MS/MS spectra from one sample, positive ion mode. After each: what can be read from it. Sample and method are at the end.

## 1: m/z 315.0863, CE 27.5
167.0337 → 18, 243.0651 → 22, 257.0445 → 23 C14H9O5+, 271.0615 → 12, 272.0679 → 476 C15H12O5+•, 273.0711 → 25, 285.0401 → 7, 300.0628 → 571 C16H12O6+•, 301.0663 → 32, 315.0862 → 999 precursor
ID: [M+H]+ of C17H14O6; best candidate, uncertain: Pilloin, COc1cc(O)c2c(=O)cc(-c3ccc(OC)c(O)c3)oc2c1. Class: Flavonoids. Estimated probability 0.70.
Possible structures for C17H14O6 [M+H]+ (probability): Pilloin, COc1cc(O)c2c(=O)cc(-c3ccc(OC)c(O)c3)oc2c1, p=0.70; Velutin, COc1cc(O)c2c(=O)cc(-c3ccc(O)c(OC)c3)oc2c1, p=0.08; other, p=0.22

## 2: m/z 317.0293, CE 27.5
162.0314 → 12, 163.0393 → 15, 164.0425 → 14, 173.0234 → 12, 174.0317 → 14, 187.0390 → 10, 189.0185 → 10, 190.0262 → 46, 201.0182 → 22, 202.0256 → 11, 215.0341 → 21, 217.0500 → 10, 218.0210 → 41, 225.0177 → 14, 228.0046 → 19, 229.0126 → 10, 243.0290 → 48 C13H7O5+, 246.0160 → 113, 257.0080 → 76, 258.0152 → 13, 271.0240 → 44, 285.0032 → 43, 286.0106 → 12, 289.0342 → 13, 299.0189 → 39, 302.0057 → 655, 303.0090 → 38, 317.0291 → 999 precursor
ID: [M+H]+ of C15H8O8; a weak lead is COc1cc2c(=O)oc3c(O)c(O)cc4c(=O)oc(c1O)c2c34 or something close to it. Estimated probability 0.50.

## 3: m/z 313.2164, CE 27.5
67.0549 → 44 C5H7+, 79.0549 → 34 C6H7+, 81.0705 → 41 C6H9+, 83.0499 → 72 C5H7O+, 85.0655 → 134 C5H9O+, 91.0548 → 45 C7H7+, 93.0706 → 56 C7H9+, 95.0860 → 85 C7H11+, 97.0654 → 158 C6H9O+, 105.0702 → 86 C8H9+, 107.0856 → 53 C8H11+, 109.1017 → 34 C8H13+, 119.0859 → 51 C9H11+, 131.0858 → 92 C10H11+, 133.1013 → 88 C10H13+, 143.0859 → 35 C11H11+, 145.1015 → 32 C11H13+, 147.0808 → 51 C10H11O+, 149.0965 → 37 C10H13O+, 159.1170 → 342 C12H15+, 161.0961 → 64 C11H13O+, 163.1119 → 46 C11H15O+, 173.0961 → 59 C12H13O+, 175.1122 → 71 C12H15O+, 177.1276 → 49 C12H17O+, 255.1746 → 32 C18H23O+, 295.2066 → 56 C21H27O+, 313.2163 → 999 precursor
ID: C21H29O2+; most likely C21H28O2 as [M+H]+. No structure assigned. Estimated probability 0.77.
Possible structures for C21H28O2 [M+H]+ (probability): dydrogesterone, CC(=O)C1CCC2C3C=CC4=CC(=O)CCC4(C)C3CCC12C, p=0.20; other, p=0.80

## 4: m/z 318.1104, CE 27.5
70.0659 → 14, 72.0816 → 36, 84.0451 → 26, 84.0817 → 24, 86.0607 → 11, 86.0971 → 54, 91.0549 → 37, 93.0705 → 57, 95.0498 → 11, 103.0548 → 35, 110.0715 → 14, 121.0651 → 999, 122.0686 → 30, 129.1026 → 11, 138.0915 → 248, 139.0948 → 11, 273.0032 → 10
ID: Fragments with one fitting formula: 138.0915 C8H12NO+, 121.0651 C8H9O+. Candidate ion formulas, none certain: C13H21NO6P+ 0.09. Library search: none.

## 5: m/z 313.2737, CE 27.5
55.0553 → 87 C4H7+, 57.0344 → 272 C3H5O+, 57.0708 → 742 C4H9+, 67.0551 → 137 C5H7+, 69.0708 → 151 C5H9+, 70.9314 → 32, 71.0864 → 504 C5H11+, 81.0706 → 198 C6H9+, 83.0863 → 148 C6H11+, 85.1019 → 269 C6H13+, 89.0604 → 34, 95.0861 → 285 C7H11+, 97.1016 → 67 C7H13+, 103.0755 → 29, 109.1016 → 119 C8H13+, 117.0914 → 25, 123.1173 → 58 C9H15+, 137.1326 → 18, 146.8894 → 20, 239.2371 → 41 C16H31O+, 255.7388 → 17, 257.2480 → 48 C16H33O2+, 313.2739 → 999 precursor
ID: A weak lead: MG 16:0, C19H38O4, [M+H-H2O]+. Estimated probability 0.67.

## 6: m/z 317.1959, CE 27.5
67.0551 → 36, 69.0343 → 31, 69.0707 → 21, 79.0551 → 60 C6H7+, 81.0706 → 999 C6H9+, 82.0739 → 23, 85.0291 → 162 C4H5O2+, 91.0549 → 30, 93.0705 → 66 C7H9+, 95.0860 → 100 C7H11+, 97.0289 → 31, 105.0706 → 25, 107.0863 → 21, 109.1014 → 20, 119.0859 → 24, 121.0651 → 58 C8H9O+, 121.1015 → 19, 122.0685 → 29, 127.0395 → 43 C6H7O3+, 131.0863 → 19, 135.1169 → 22, 137.1326 → 324 C10H17+, 145.0498 → 52 C6H9O4+, 147.1171 → 21, 163.0605 → 53 C6H11O5+, 263.1651 → 20, 273.2045 → 31, 281.1752 → 23
ID: C16H29O6+; most likely C16H28O6 as [M+H]+. No structure assigned. Estimated probability 0.90.

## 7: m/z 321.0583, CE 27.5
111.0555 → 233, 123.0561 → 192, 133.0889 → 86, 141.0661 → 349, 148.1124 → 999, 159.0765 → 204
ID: Fragments with one fitting formula: 159.0765 C6H11N2O3+, 141.0661 C6H9N2O2+, 111.0555 C5H7N2O+. No confident formula. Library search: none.

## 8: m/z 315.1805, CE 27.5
55.0552 → 117 C4H7+, 57.0344 → 69 C3H5O+, 69.0343 → 142 C4H5O+, 69.0708 → 57 C5H9+, 71.0500 → 188 C4H7O+, 73.0293 → 58 C3H5O2+, 81.0343 → 90 C5H5O+, 81.0707 → 102 C6H9+, 85.0291 → 201 C4H5O2+, 91.0548 → 90 C7H7+, 93.0705 → 126 C7H9+, 95.0863 → 70 C7H11+, 97.0290 → 73 C5H5O2+, 105.0704 → 216 C8H9+, 107.0860 → 137 C8H11+, 109.0653 → 84 C7H9O+, 117.0702 → 59 C9H9+, 119.0859 → 170 C9H11+, 123.0808 → 78 C8H11O+, 127.0394 → 57 C6H7O3+, 131.0857 → 107 C10H11+, 133.0497 → 61 C5H9O4+, 145.1014 → 85 C11H13+, 147.0805 → 104 C10H11O+, 153.0184 → 999 C7H5O4+, 163.1119 → 62 C11H15O+, 165.1276 → 174 C11H17O+, 173.0963 → 84 C12H13O+
ID: C16H27O6+; most likely C16H26O6 as [M+H]+. No structure assigned. Estimated probability 0.78.
Possible structures for C16H26O6 [M+H]+ (probability): Carveol glucoside, C=C(C)C1CC=C(C)C(OC2OC(CO)C(O)C(O)C2O)C1, p=0.08; Perilloside A, C=C(C)C1CC=C(COC2OC(CO)C(O)C(O)C2O)CC1, p=0.06; other, p=0.86

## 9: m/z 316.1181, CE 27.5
79.0549 → 14, 86.0971 → 276 C5H12N+, 89.0392 → 77 C7H5+, 91.0548 → 89 C7H7+ benzyl/tropylium, 107.0496 → 34, 117.0339 → 104 C8H5O+, 119.0494 → 43 C8H7O+, 132.1021 → 21, 135.0442 → 214 C8H7O2+, 137.0598 → 162 C8H9O2+, 145.0285 → 152 C9H5O2+, 153.0187 → 14, 154.0214 → 16, 154.0864 → 55 C8H12NO2+ from *NCCc1ccc(O)c(O)c1, 157.1337 → 94, 163.0391 → 999 C9H7O3+ caffeoyl acylium, 164.0425 → 26, 185.1287 → 44, 199.1810 → 20, 203.1390 → 19, 285.0391 → 12, 301.0349 → 11, 302.0421 → 101, 316.1180 → 27 precursor
ID: [M+H]+ of C17H17NO5, probably O=C(C=Cc1ccc(O)c(O)c1)NCCc1ccc(O)c(O)c1. Estimated probability 0.70.
Possible structures for C17H17NO5 [M+H]+ (probability): O=C(C=Cc1ccc(O)c(O)c1)NCCc1ccc(O)c(O)c1, p=0.70; C=C(C(=O)NCCc1ccc(O)c(O)c1)c1ccc(O)c(O)c1, p=0.03; other, p=0.27

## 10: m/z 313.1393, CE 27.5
61.0293 → 79 C2H5O2+, 69.0344 → 174 C4H5O+, 81.0341 → 113 C5H5O+, 85.0292 → 999 C4H5O2+, 91.0397 → 56 C3H7O3+, 97.0288 → 259 C5H5O2+, 99.0444 → 75 C5H7O2+, 107.0496 → 102 C7H7O+, 125.0602 → 68 C7H9O2+, 127.0394 → 256 C6H7O3+, 145.0497 → 483 C6H9O4+, 151.0393 → 707 C8H7O3+, 163.0607 → 92 C6H11O5+
ID: Likely Prulaurasin, N#CC(OC1OC(CO)C(O)C(O)C1O)c1ccccc1 or a close isomer (C14H17NO6, [M+NH4]+). Class: Organooxygen compounds. Estimated probability 0.81.
Possible structures for C14H17NO6 [M+NH4]+ (probability): Prulaurasin, N#CC(OC1OC(CO)C(O)C(O)C1O)c1ccccc1, p=0.81; [C-]#[N+]C(OC1OC(CO)C(O)C(O)C1O)c1ccccc1, p=0.05; N#CCc1ccc(OC2OC(CO)C(O)C(O)C2O)cc1, p=0.04; other, p=0.10

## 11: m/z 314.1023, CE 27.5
69.0343 → 68 C4H5O+, 79.0185 → 44 C5H3O+, 81.0342 → 134 C5H5O+, 85.0291 → 48 C4H5O2+, 91.0548 → 112 C7H7+, 97.0290 → 44 C5H5O2+, 99.0445 → 14, 107.0131 → 22, 108.0449 → 11, 109.0288 → 77 C6H5O2+, 119.0494 → 52 C8H7O+, 125.0235 → 39, 127.0392 → 56 C6H7O3+, 137.0598 → 127 C8H9O2+, 143.0340 → 62 C6H7O4+, 153.0183 → 999 C7H5O4+, 163.0391 → 28, 171.0288 → 41 C7H7O5+, 178.0499 → 227 C9H8NO3+, 297.0605 → 87, 314.1022 → 217 precursor
ID: Best ion formula, uncertain: C17H16NO5+. Estimated probability 0.76.

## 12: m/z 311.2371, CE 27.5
57.0707 → 438 C4H9+, 67.0549 → 252 C5H7+, 69.0708 → 299 C5H9+, 79.0548 → 160 C6H7+, 81.0706 → 230 C6H9+, 83.0498 → 157 C5H7O+, 93.0705 → 353 C7H9+, 95.0497 → 293 C6H7O+, 95.0863 → 352 C7H11+, 97.0654 → 164 C6H9O+, 105.0703 → 323 C8H9+, 107.0860 → 254 C8H11+, 109.1016 → 151 C8H13+, 111.0445 → 246, 119.0860 → 276 C9H11+, 121.1013 → 223 C9H13+, 133.1012 → 146 C10H13+, 135.0444 → 402, 144.1386 → 155, 145.1012 → 206 C11H13+, 153.0548 → 155, 159.1171 → 158 C12H15+, 161.0962 → 358 C11H13O+, 191.1064 → 203, 209.1173 → 999, 237.1123 → 951, 255.1226 → 188, 311.2341 → 148 precursor
ID: Best ion formula, uncertain: C22H31O+. Estimated probability 0.68.
Possible structures for C22H30O [M+H]+ (probability): Desogestrel, C#CC1(O)CCC2C3CCC4=CCCCC4C3C(=C)CC21CC, p=0.30; other, p=0.70

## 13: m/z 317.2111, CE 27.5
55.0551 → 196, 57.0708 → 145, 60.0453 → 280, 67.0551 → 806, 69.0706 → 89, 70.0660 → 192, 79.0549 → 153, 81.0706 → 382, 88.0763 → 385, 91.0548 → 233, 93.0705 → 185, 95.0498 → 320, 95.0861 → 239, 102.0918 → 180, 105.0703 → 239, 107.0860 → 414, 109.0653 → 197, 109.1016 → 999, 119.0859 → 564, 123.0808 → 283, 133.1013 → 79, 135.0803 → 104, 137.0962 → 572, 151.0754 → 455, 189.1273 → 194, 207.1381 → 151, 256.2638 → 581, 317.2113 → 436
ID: Fragments with one fitting formula: 137.0962 C9H13O+, 135.0803 C9H11O+, 133.1013 C10H13+, 123.0808 C8H11O+, 119.0859 C9H11+, 109.1016 C8H13+, 109.0653 C7H9O+, 107.0860 C8H11+, 105.0703 C8H9+, 102.0918 C5H12NO+, 95.0861 C7H11+, 95.0498 C6H7O+, 93.0705 C7H9+, 91.0548 C7H7+, 88.0763 C4H10NO+. Commonly read as 91.0548 (benzyl or tropylium), though other structures fit. No confident formula. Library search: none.

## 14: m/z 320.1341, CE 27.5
56.0505 → 106 C3H6N+, 60.0454 → 99 C2H6NO+, 70.0661 → 74 C4H8N+, 71.0864 → 198 C5H11+, 81.0341 → 90 C5H5O+, 84.0817 → 112 C5H10N+, 85.0291 → 249 C4H5O2+, 86.0607 → 156 C4H8NO+, 86.0972 → 209 C5H12N+, 88.1127 → 999 C5H14N+, 97.0289 → 86 C5H5O2+, 109.0289 → 807 C6H5O2+, 114.0555 → 393 C5H8NO2+, 130.0863 → 71 C6H12NO2+, 141.0547 → 633 C7H9O3+, 145.0496 → 104 C6H9O4+, 173.1288 → 148, 201.0184 → 118, 201.0871 → 521, 219.0287 → 92, 221.0080 → 73, 247.0237 → 113, 257.0084 → 154, 259.0226 → 89, 275.0186 → 198, 285.0042 → 102, 302.1346 → 383, 303.0140 → 684
ID: Best ion formula, uncertain: C13H22NO8+. Estimated probability 0.89.
Possible structures for C13H18O8 [M+NH4]+ (probability): COc1ccc(O)c(OC2OC(CO)C(O)C(O)C2O)c1, p=0.07; Tachioside, COc1cc(OC2OC(CO)C(O)C(O)C2O)ccc1O, p=0.04; COc1cc(O)cc(OC2OC(CO)C(O)C(O)C2O)c1, p=0.03; other, p=0.86

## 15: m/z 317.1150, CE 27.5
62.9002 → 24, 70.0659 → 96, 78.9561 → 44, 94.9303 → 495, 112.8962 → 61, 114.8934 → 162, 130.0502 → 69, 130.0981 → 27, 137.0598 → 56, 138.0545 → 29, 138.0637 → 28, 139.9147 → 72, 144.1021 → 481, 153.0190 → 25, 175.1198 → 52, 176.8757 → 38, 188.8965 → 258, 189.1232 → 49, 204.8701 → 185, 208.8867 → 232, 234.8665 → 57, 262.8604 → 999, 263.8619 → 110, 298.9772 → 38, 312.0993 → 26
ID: Fragments with one fitting formula: 144.1021 C7H14NO2+, 137.0598 C8H9O2+, 130.0502 C5H8NO3+. No confident formula. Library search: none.

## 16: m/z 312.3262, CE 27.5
55.0551 → 199 C4H7+, 57.0342 → 19 C3H5O+, 57.0708 → 140 C4H9+, 58.0659 → 19 C3H8N+, 62.0608 → 65 C2H8NO+, 67.0550 → 55 C5H7+, 69.0707 → 187 C5H9+, 71.0865 → 86 C5H11+, 71.0898 → 20, 72.0815 → 20 C4H10N+, 79.0550 → 20 C6H7+, 81.0705 → 59 C6H9+, 83.0859 → 68 C6H11+, 85.1019 → 37 C6H13+, 95.0863 → 57 C7H11+, 97.1018 → 38 C7H13+, 107.0861 → 16 C8H11+, 109.1017 → 38 C8H13+, 121.1018 → 16 C9H13+, 142.9389 → 16, 157.1228 → 30, 181.0494 → 40, 209.1170 → 29, 210.1209 → 59, 237.1134 → 19, 238.1156 → 57, 294.3169 → 33 C20H40N+, 312.3261 → 999 precursor
ID: C20H42NO+; most likely C20H41NO as [M+H]+. No structure assigned. Estimated probability 0.81.
Possible structures for C20H41NO [M+H]+ (probability): 2-[[(Z)-octadec-9-enyl]amino]ethanol, CCCCCCCCC=CCCCCCCCCNCCO, p=0.46; other, p=0.54

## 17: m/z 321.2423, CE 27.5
55.0188 → 70 C3H3O+, 55.0552 → 136 C4H7+, 67.0551 → 162 C5H7+, 69.0707 → 166 C5H9+, 79.0550 → 97 C6H7+, 81.0706 → 267 C6H9+, 91.0546 → 60 C7H7+, 93.0704 → 184 C7H9+, 95.0496 → 97 C6H7O+, 95.0860 → 197 C7H11+, 97.0654 → 112 C6H9O+, 105.0701 → 97 C8H9+, 107.0860 → 74 C8H11+, 109.0652 → 711 C7H9O+, 109.1014 → 59 C8H13+, 119.0859 → 79 C9H11+, 121.0650 → 58 C8H9O+, 121.1017 → 72 C9H13+, 123.0805 → 51 C8H11O+, 131.0855 → 54 C10H11+, 145.1014 → 45 C11H13+, 147.1166 → 50 C11H15+, 163.1119 → 53 C11H15O+, 165.1276 → 198 C11H17O+, 173.1328 → 52 C13H17+, 265.1800 → 164 C16H25O3+, 289.2161 → 263 C19H29O2+, 321.2423 → 999 precursor
ID: C20H33O3+; most likely C20H32O3 as [M+H]+. No structure assigned. Estimated probability 0.84.

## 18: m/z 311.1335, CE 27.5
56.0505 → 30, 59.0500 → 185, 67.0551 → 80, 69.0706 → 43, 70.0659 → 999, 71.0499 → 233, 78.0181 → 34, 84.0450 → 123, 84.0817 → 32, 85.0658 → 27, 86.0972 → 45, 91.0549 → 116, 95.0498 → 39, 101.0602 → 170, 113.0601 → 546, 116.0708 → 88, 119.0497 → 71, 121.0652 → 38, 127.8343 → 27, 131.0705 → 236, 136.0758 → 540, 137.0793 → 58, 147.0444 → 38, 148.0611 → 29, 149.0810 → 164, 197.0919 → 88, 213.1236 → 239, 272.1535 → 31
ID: Neutral losses: C6H10O5 to 149.0810, C6H12O6 to 131.0705. Fragments with one fitting formula: 149.0810 C6H13O4+, 136.0758 C8H10NO+, 131.0705 C6H11O3+, 116.0708 C5H10NO2+, 113.0601 C6H9O2+, 101.0602 C5H9O2+, 91.0549 C7H7+. Commonly read as 136.0758 (tyrosine immonium), though other structures fit. No confident formula. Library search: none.

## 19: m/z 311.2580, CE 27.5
55.0186 → 23, 55.0552 → 787 C4H7+, 57.0344 → 298 C3H5O+, 57.0708 → 340 C4H9+, 67.0551 → 106 C5H7+, 69.0707 → 813 C5H9+, 71.0864 → 215 C5H11+, 79.0548 → 56 C6H7+, 81.0706 → 155 C6H9+, 83.0499 → 21, 83.0862 → 639 C6H11+, 85.1019 → 77 C6H13+, 93.0705 → 97 C7H9+, 95.0861 → 100 C7H11+, 97.0655 → 54 C6H9O+, 97.1017 → 437 C7H13+, 107.0861 → 69 C8H11+, 109.1015 → 35 C8H13+, 111.0808 → 24, 111.1173 → 129 C8H15+, 121.1018 → 72 C9H13+, 125.1328 → 36 C9H17+, 135.1169 → 66 C10H15+, 149.1329 → 25, 209.1169 → 27, 219.2110 → 22, 237.1120 → 33, 311.2580 → 999 precursor
ID: A weak lead: MG 16:1, C19H36O4, [M+H-H2O]+. Estimated probability 0.52.

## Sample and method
Species named by the depositors: Persicaria chinensis
MS platform: Q Exactive
Project: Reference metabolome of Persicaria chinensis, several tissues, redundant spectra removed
